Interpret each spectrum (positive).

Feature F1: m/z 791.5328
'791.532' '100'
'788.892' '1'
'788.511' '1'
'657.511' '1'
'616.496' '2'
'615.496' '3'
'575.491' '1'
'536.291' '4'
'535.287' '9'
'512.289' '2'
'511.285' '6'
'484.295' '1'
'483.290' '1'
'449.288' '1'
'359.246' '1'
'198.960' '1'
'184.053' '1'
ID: Tentative composition C45H75O11+. This ion alone may not settle the call. Elutes at 7.7 min.

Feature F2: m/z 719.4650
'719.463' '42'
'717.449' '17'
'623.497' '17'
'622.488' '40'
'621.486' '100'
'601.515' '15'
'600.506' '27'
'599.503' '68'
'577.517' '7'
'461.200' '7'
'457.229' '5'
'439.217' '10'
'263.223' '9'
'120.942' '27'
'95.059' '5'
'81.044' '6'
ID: A weak lead: PA 36:4, C39H69O8P, [M+Na]+. Elutes at 9.1 min.

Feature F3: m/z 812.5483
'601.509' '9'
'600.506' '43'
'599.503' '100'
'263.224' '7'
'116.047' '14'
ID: Tentative composition C44H79NO10P+. Elutes at 7.7 min.

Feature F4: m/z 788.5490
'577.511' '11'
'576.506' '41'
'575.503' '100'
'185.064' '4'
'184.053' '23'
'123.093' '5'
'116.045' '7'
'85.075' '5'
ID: Tentative composition C42H79NO10P+. This scan alone may not settle the call. Elutes at 9.0 min.

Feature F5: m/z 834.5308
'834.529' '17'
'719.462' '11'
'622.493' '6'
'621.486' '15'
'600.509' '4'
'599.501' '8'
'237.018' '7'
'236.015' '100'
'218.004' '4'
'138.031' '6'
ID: Tentative composition C44H78NNaO10P+. This ion alone may not settle the call. Elutes at 7.8 min.

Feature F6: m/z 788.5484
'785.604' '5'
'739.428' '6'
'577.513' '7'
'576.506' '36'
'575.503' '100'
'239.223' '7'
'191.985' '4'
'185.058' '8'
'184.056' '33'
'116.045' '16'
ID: Tentative composition C42H79NO10P+. This scan alone may not settle the call. Elutes at 9.1 min.

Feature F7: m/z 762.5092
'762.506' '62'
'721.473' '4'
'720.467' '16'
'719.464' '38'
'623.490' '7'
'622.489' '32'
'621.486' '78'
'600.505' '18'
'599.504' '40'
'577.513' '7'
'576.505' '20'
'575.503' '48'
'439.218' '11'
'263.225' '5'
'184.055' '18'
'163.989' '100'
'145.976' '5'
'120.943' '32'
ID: Likely the lipid PE 36:4 (C41H74NO8P, [M+Na]+). This ion alone may not settle the call. Elutes at 9.2 min.

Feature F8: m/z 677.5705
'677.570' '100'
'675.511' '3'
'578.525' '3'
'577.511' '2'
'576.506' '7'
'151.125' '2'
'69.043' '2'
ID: Likely inorganic or metal-containing ion. Elutes at 7.8 min.

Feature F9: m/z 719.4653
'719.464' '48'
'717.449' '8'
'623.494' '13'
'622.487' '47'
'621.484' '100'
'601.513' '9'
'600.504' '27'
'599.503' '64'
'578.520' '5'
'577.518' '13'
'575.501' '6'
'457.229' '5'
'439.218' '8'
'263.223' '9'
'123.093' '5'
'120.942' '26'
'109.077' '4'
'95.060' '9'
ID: A weak lead: PA 36:4, C39H69O8P, [M+Na]+. Elutes at 9.2 min.

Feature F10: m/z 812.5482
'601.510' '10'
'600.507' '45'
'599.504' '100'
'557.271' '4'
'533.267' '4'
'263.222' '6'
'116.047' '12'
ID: Tentative composition C44H79NO10P+. Elutes at 7.7 min.

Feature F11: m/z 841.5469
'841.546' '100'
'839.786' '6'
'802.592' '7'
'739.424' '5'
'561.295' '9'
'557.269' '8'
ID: Tentative composition C46H79N2NaO8P+. This ion alone may not settle the call. Elutes at 8.2 min.

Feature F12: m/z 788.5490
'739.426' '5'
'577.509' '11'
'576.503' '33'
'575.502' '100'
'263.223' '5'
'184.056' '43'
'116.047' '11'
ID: Tentative composition C42H79NO10P+. This scan alone may not settle the call. Elutes at 9.1 min.

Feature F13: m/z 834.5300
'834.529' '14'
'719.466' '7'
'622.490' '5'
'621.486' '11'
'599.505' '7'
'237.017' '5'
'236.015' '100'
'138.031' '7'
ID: Tentative composition C44H78NNaO10P+. This ion alone may not settle the call. Elutes at 7.7 min.

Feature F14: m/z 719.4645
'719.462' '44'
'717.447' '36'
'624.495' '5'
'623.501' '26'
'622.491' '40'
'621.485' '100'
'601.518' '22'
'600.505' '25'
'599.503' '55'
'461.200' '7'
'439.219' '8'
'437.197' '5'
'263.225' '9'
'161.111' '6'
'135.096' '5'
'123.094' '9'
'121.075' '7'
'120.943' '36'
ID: Tentative composition C39H69NaO8P+. Elutes at 9.0 min.

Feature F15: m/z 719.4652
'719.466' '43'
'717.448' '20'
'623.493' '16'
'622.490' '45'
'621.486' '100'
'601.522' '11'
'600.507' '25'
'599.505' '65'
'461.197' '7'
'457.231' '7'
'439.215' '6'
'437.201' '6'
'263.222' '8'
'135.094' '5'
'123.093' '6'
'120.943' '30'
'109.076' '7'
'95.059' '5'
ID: Tentative composition C39H69NaO8P+. Elutes at 9.1 min.

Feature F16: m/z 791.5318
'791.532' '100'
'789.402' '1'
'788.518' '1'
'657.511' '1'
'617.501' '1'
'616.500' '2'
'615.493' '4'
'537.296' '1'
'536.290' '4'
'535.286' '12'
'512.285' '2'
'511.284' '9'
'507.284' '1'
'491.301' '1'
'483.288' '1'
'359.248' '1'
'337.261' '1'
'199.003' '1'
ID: Tentative composition C45H75O11+. This ion alone may not settle the call. Elutes at 7.7 min.

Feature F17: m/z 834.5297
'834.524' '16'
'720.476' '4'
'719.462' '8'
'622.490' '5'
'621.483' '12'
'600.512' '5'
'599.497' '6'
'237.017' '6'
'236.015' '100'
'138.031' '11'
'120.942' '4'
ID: Tentative composition C44H78NNaO10P+. This ion alone may not settle the call. Elutes at 7.8 min.

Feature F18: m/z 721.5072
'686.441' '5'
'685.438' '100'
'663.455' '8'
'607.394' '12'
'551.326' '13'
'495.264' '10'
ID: Tentative composition C44H70N2O4P+. This ion alone may not settle the call. Some main peaks are unassigned, so the spectrum may be mixed. Elutes at 8.5 min.

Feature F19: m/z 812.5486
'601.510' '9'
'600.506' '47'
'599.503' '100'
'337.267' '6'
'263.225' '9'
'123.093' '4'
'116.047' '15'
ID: Tentative composition C44H79NO10P+. Elutes at 7.8 min.

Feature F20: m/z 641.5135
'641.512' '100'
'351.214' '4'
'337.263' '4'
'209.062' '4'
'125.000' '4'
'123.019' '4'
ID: Tentative composition C39H70NaO5+. This scan alone may not settle the call. Elutes at 8.9 min.

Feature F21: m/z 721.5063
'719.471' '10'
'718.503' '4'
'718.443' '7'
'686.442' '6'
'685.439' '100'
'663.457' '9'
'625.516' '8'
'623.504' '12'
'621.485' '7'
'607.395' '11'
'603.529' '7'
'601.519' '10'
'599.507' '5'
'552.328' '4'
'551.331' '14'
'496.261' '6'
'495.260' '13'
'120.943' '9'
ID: Tentative composition C44H70N2O4P+. This ion alone may not settle the call. Some main peaks are unassigned, so the spectrum may be mixed. Elutes at 8.6 min.

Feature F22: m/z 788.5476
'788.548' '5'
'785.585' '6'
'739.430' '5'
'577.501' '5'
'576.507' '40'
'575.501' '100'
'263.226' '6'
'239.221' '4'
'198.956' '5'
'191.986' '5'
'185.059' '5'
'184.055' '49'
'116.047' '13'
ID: Tentative composition C42H79NO10P+. Likely class: Glycerophospholipids. This scan alone may not settle the call. Elutes at 9.1 min.

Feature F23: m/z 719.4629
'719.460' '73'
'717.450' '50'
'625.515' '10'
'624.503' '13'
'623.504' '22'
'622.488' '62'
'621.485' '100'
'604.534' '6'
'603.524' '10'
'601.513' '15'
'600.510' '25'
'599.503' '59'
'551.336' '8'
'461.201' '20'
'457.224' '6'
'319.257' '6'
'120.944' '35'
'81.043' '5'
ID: Ion C39H69NaO8P+, likely [M+Na]+ of C39H69O8P; structure open. Elutes at 9.0 min.

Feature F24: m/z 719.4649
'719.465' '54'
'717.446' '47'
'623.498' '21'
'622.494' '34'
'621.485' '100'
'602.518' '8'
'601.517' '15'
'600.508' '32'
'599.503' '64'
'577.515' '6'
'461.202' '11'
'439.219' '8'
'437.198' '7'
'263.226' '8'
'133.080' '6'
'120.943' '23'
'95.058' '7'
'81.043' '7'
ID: Tentative composition C39H69NaO8P+. Elutes at 9.0 min.

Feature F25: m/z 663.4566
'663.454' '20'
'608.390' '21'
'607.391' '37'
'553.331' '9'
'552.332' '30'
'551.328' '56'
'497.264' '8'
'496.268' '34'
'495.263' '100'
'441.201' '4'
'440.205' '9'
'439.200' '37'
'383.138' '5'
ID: Tentative composition C42H64O4P+. This ion alone may not settle the call. Elutes at 8.5 min.

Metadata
Sample origin: Tricholoma murrillianum
MS platform: impact HD
Sample: setting: wild collected, mushroom festival, rural; material: mushroom fruiting body tissue; extract: methanol
Study: Mount Pisgah Mushrooms 2019 Samples
